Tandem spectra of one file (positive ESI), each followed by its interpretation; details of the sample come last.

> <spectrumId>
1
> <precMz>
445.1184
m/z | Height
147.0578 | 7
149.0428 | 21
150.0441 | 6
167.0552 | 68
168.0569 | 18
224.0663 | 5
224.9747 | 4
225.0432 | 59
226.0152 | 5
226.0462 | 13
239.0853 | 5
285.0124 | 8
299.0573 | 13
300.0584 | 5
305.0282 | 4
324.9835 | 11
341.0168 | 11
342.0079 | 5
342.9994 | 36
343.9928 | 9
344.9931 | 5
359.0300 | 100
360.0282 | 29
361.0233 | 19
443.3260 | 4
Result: Reads as siloxane background ion. Retention 512 s.

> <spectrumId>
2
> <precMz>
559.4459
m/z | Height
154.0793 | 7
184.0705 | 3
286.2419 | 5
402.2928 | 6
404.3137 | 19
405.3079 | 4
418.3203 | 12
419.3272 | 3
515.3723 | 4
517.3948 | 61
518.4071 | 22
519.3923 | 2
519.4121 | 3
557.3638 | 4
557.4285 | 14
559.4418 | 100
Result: Ion formula probably C34H64KO3+. Another ion of the same compound would help confirm this. Retention 498 s.
Assigned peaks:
- 405.3079 = C24H46KO2+
- 419.3272 = C25H48KO2+
- 517.3948 = C31H58KO3+ (C3H6 lost)
- 559.4418 = precursor

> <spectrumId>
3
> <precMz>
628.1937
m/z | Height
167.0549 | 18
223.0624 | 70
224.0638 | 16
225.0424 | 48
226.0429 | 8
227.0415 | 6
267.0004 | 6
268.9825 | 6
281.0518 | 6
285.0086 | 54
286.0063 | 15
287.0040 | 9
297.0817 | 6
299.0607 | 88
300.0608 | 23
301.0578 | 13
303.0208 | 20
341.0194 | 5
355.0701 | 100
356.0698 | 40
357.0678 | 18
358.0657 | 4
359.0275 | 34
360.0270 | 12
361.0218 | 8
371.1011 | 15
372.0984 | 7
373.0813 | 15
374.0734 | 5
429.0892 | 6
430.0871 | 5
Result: Reads as siloxane background ion. Retention 487 s.

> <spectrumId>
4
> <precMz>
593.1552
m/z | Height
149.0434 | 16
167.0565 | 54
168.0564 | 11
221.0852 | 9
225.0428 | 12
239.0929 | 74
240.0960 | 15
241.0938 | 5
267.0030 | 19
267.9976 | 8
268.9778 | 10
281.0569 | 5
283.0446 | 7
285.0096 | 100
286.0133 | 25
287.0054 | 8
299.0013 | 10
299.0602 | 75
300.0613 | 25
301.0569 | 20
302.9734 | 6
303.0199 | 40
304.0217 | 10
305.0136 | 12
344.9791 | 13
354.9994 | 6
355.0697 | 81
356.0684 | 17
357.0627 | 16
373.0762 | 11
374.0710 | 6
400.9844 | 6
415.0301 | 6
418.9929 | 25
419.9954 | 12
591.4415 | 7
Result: Reads as siloxane background ion. Retention 486 s.

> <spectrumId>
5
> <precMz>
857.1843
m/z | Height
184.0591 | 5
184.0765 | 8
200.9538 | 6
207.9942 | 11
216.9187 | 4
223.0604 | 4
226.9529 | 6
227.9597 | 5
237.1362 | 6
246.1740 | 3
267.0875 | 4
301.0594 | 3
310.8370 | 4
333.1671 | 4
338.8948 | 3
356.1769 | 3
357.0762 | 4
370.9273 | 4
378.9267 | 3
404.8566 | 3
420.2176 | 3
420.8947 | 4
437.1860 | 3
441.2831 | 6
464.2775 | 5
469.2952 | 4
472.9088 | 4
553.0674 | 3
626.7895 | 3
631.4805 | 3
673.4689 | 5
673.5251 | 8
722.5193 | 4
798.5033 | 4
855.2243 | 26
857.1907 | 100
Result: Reads as siloxane background ion. A better scan would help confirm this. Retention 521 s.

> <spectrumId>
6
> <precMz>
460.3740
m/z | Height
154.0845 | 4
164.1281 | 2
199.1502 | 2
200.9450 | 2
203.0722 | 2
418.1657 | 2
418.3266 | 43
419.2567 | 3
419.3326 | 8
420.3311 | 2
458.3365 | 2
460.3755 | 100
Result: Losses from the precursor: C3H6 to 418.3266. Tentative formulas, best first: C24H50N3O5+ 0.18. Retention 500 s.

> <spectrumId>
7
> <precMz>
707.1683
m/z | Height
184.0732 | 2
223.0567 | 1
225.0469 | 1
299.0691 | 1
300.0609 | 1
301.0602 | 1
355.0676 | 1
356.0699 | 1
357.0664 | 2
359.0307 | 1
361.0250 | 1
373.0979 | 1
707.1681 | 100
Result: Reads as siloxane background ion. A better scan would help confirm this. Retention 510 s.

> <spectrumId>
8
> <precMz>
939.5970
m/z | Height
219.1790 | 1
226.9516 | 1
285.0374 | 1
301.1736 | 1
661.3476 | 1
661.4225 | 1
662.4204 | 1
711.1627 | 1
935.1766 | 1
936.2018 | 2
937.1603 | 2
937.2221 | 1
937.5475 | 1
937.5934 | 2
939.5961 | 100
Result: Ion formula probably C49H89NaO13P+. A better scan would help confirm this. Retention 515 s.

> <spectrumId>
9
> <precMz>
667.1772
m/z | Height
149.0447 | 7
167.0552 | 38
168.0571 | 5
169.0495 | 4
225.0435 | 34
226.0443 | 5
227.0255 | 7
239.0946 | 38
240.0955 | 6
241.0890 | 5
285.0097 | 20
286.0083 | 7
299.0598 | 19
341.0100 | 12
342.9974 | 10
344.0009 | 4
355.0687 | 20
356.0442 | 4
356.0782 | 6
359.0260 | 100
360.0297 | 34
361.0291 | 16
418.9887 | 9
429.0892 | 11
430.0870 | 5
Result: Reads as siloxane background ion. Retention 513 s.

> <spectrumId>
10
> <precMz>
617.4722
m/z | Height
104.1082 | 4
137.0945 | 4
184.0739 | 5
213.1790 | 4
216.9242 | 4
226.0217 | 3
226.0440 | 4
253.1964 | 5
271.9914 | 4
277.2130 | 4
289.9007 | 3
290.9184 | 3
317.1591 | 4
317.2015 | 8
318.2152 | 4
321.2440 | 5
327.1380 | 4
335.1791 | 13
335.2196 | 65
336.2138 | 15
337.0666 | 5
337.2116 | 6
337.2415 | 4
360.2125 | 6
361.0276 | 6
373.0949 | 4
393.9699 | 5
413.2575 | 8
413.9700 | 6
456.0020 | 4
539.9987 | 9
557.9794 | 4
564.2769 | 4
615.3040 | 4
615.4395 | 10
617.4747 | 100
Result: Likely formula C36H66O6 ([M+Na]+, ion C36H66NaO6+). A better scan would help confirm this. Retention 492 s.
Assigned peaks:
- 253.1964 = C19H25+
- 321.2440 = C20H33O3+
- 617.4747 = precursor

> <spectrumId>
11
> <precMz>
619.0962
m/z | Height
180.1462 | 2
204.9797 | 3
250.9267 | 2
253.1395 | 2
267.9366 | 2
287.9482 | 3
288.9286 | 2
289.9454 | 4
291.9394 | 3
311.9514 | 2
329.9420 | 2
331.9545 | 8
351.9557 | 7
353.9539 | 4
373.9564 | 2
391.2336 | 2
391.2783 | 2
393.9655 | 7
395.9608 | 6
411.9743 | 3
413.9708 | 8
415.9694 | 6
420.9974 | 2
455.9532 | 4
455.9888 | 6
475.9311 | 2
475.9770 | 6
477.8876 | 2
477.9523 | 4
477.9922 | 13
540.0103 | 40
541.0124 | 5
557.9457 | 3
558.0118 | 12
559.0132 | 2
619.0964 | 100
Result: Reads as inorganic or metal-containing ion. A better scan would help confirm this. Retention 484 s.

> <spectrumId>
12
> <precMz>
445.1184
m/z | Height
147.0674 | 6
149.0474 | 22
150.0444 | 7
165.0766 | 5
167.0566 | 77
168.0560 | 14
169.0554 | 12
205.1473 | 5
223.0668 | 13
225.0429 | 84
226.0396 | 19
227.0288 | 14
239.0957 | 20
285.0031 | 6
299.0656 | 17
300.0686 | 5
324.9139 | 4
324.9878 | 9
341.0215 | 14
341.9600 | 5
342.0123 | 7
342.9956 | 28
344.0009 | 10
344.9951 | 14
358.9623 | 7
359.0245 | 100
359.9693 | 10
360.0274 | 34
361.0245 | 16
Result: Reads as siloxane background ion. Retention 486 s.

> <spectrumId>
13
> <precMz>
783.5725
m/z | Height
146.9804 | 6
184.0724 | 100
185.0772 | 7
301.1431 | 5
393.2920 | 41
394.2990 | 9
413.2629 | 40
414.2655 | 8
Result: A weak lead: PC 36:4, C44H80NO8P, [M+H]+. What was isolated is the M+1 isotope of that ion. Retention 491 s.

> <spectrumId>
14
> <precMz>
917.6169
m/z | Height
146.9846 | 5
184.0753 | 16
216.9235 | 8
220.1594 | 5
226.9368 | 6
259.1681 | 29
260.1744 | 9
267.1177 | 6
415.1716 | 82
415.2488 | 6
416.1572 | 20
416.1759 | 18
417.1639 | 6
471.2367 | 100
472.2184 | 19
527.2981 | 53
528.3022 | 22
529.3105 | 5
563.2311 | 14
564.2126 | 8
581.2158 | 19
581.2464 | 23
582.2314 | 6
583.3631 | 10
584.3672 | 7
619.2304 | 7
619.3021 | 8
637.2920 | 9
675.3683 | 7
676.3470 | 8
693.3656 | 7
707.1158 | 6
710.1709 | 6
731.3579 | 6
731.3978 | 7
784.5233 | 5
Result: Tentatively CC(C)(C)c1cc(CCC(=O)OCC(CO)(COC(=O)CCc2cc(C(C)(C)C)c(O)c(C(C)(C)C)c2)COC(=O)CCc2cc(C(C)(C)C)c(O)c(C(C)(C)C)c2)cc(C(C)(C)C)c1O (C56H84O10, [M+H]+). A better scan would help confirm this. Retention 516 s.
Chance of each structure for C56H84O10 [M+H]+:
- CC(C)(C)c1cc(CCC(=O)OCC(CO)(COC(=O)CCc2cc(C(C)(C)C)c(O)c(C(C)(C)C)c2)COC(=O)CCc2cc(C(C)(C)C)c(O)c(C(C)(C)C)c2)cc(C(C)(C)C)c1O, p=67%
- something else, p=33%
Assigned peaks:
- 259.1681 = C17H23O2+
- 267.1177 = C21H15+
- 471.2367 = C27H35O7+
- 527.2981 = C31H43O7+
- 529.3105 = C31H45O7+
- 563.2311 = C32H35O9+
- 583.3631 = C35H51O7+
- 637.2920 = C36H45O10+
- 693.3656 = C40H53O10+

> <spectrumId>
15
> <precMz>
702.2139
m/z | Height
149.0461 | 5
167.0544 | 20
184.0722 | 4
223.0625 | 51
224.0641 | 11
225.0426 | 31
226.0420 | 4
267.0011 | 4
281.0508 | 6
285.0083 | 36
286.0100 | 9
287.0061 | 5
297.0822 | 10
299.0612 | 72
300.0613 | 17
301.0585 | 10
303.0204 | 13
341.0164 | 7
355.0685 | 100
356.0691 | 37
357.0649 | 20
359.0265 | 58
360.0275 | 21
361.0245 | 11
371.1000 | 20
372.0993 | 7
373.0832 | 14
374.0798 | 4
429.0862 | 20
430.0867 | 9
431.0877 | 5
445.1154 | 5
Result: Reads as siloxane background ion. Retention 512 s.

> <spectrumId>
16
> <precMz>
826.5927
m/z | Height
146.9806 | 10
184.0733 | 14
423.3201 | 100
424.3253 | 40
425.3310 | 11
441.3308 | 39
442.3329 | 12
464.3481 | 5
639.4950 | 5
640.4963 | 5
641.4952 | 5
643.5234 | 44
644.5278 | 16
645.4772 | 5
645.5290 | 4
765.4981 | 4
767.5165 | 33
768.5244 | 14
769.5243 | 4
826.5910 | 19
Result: Probably PC 36:1;O, C44H86NO9P, as [M+Na]+. Retention 478 s.
Assigned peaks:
- 146.9806 = C2H5NaO4P+
- 464.3481 = C24H51NO5P+
- 767.5165 = C41H77NaO9P+ (C3H9N lost)
- 826.5910 = precursor

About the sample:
Source given for the study: animalia
Mass spectrometer: maXis
Preparation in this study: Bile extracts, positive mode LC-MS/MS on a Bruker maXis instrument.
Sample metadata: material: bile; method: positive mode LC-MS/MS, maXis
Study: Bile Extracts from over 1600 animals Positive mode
